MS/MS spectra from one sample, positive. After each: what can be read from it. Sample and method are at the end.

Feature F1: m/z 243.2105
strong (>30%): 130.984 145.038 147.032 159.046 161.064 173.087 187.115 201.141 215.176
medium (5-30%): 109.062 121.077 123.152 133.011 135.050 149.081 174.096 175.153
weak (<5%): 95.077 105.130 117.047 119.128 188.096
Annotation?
Tentative composition C18H27+. Another ion of the same compound would help confirm this. Much of the strong signal is not assigned to this ion. Observed at 1098 s.

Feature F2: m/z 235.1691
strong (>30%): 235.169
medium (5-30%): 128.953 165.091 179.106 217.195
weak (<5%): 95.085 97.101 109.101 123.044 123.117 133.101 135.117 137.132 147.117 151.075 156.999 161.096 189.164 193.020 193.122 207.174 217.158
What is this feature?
Ion C15H23O2+, likely [M+H]+ of C15H22O2; structure open. Observed at 1100 s.
Peaks: 235.169 C15H23O2+ (precursor); 217.158 C15H21O+ (H2O lost); 207.174 C14H23O+ (CO lost); 193.122 C12H17O2+ (C3H6 lost); 189.164 C14H21+ (CH2O2 lost); 179.106 C11H15O2+ (C4H8 lost); 165.091 C10H13O2+ (C5H10 lost); 161.096 C11H13O+ (C4H10O lost); 151.075 C9H11O2+ (C6H12 lost); 147.117 C11H15+ (C4H8O2 lost); 137.132 C10H17+ (C5H6O2 lost); 135.117 C10H15+; 133.101 C10H13+; 123.117 C9H15+; 123.044 C7H7O2+; 109.101 C8H13+; 97.101 C7H13+; 95.085 C7H11+

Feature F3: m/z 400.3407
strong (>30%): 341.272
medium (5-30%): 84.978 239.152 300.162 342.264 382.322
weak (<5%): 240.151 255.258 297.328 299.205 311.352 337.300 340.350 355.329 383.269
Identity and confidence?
Tentative composition C23H46NO4+. A better scan would help confirm this. Observed at 1112 s.

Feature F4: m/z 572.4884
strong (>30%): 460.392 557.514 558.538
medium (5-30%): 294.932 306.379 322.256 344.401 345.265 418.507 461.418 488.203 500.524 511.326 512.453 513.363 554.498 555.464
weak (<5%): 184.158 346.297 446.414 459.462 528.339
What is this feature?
Tentative composition C33H66NO6+. Observed at 1120 s.

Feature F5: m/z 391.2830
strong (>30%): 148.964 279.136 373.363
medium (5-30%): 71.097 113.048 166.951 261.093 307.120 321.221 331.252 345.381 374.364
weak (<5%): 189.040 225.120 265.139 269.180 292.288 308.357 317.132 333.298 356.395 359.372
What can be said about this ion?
Tentative composition C24H39O4+. A better scan would help confirm this. Much of the strong signal is not assigned to this ion. Observed at 1129 s.

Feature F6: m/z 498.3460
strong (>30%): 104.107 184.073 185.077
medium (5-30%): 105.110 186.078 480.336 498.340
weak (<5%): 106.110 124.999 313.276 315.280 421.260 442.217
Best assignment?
Tentative composition C24H51NO7P+. What was isolated is the M+2 isotope of that ion. Observed at 1131 s.

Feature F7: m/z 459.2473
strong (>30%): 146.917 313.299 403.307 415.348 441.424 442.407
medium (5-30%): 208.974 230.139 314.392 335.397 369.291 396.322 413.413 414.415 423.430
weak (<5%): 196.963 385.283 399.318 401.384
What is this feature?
Tentative composition C21H41NaO7P+. A better scan would help confirm this. Observed at 1140 s.

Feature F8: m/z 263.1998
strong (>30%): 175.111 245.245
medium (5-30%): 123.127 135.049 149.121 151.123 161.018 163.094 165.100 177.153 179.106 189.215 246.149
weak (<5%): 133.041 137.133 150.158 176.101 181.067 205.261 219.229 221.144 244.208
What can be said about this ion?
Ion formula C17H27O2+; adduct and structure open. A better scan would help confirm this. Much of the strong signal is not assigned to this ion. Observed at 1141 s.

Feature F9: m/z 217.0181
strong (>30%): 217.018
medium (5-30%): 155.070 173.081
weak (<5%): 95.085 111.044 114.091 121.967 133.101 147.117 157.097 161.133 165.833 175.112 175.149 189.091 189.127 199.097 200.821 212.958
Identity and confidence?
By mass alone: 111.044 C6H7O2+. Formula: undetermined. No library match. Observed at 1141 s.

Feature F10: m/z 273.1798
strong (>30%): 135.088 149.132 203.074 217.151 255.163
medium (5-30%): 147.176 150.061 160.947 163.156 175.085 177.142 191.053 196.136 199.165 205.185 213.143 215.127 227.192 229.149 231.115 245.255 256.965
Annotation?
By mass alone: 163.156 C6H19N4O+. Formula: undetermined. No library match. Observed at 1147 s.

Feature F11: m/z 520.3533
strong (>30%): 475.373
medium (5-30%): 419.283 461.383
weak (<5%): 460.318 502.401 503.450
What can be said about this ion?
Tentative composition C30H51NO4P+. A better scan would help confirm this. Much of the strong signal is not assigned to this ion. Observed at 1149 s.

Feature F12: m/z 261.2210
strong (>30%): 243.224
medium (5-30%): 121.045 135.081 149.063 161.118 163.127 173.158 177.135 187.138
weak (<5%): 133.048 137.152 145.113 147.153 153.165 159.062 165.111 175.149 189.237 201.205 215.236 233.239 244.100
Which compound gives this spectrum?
Tentative composition C18H29O+. A better scan would help confirm this. Much of the strong signal is not assigned to this ion. Observed at 1154 s.

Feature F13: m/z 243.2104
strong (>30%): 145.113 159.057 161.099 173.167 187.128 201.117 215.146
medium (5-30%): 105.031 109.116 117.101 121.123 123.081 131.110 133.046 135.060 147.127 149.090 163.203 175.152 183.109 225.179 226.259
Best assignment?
Ion formula C18H27+; adduct and structure open. A better scan would help confirm this. Much of the strong signal is not assigned to this ion. Observed at 1165 s.

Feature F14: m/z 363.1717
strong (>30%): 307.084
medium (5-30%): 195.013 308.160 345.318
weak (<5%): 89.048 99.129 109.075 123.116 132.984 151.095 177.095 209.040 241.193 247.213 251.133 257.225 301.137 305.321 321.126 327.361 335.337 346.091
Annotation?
Tentative composition C20H28O4P+. A better scan would help confirm this. Much of the strong signal is not assigned to this ion. Observed at 1167 s.

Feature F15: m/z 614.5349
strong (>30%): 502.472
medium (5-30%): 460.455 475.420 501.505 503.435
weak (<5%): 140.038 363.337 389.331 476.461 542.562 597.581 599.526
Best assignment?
Tentative composition C36H72NO6+. A better scan would help confirm this. Observed at 1171 s.

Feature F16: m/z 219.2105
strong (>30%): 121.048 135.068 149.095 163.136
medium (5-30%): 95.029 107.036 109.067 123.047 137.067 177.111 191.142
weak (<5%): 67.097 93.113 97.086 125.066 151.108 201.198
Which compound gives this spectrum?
Ion formula C16H27+; adduct and structure open. A better scan would help confirm this. Much of the strong signal is not assigned to this ion. Observed at 1179 s.

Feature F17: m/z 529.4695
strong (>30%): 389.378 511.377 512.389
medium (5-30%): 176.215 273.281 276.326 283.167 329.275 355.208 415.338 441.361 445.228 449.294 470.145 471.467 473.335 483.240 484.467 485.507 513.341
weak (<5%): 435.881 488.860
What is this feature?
Tentative composition C32H62N2NaO2+. Another ion of the same compound would help confirm this. Much of the strong signal is not assigned to this ion. Observed at 1181 s.

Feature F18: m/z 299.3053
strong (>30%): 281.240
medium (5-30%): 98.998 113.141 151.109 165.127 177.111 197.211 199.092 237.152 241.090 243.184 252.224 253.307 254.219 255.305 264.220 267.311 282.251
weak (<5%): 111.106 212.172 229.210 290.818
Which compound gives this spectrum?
Tentative composition C18H39N2O+. A better scan would help confirm this. Much of the strong signal is not assigned to this ion. Observed at 1181 s.

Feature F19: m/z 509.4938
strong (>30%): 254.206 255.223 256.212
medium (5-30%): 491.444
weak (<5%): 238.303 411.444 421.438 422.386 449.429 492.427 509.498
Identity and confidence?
Tentative composition C32H63N2O2+. What was isolated is the M+2 isotope of that ion. Observed at 1185 s.

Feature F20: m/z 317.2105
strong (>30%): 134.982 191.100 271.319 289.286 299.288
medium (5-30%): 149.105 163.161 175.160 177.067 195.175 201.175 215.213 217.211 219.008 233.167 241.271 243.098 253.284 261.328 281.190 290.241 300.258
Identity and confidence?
Ion formula C20H29O3+; adduct and structure open. A better scan would help confirm this. Observed at 1196 s.

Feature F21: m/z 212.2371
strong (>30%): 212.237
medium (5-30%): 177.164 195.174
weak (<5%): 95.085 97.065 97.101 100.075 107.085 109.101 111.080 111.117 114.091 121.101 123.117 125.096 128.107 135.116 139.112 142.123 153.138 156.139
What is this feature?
By mass alone: 111.117 C8H15+, 97.101 C7H13+. Formula: undetermined. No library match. Observed at 1205 s.

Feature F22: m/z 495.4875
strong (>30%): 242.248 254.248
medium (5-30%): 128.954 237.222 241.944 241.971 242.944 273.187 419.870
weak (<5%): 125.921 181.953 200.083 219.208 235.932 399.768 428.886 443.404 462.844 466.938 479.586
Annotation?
Candidate ion formulas, none certain: C31H63N2O2+, score 0.27. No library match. Observed at 1207 s.

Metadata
Organism: Homo sapiens
Instrument: LTQ Orbitrap Velos
Time: 12 hours
Material: Calu-3 2B4 cells
Method: lipidomics, positive mode
Treatment: MERS-CoV delta4b mutant infection
Data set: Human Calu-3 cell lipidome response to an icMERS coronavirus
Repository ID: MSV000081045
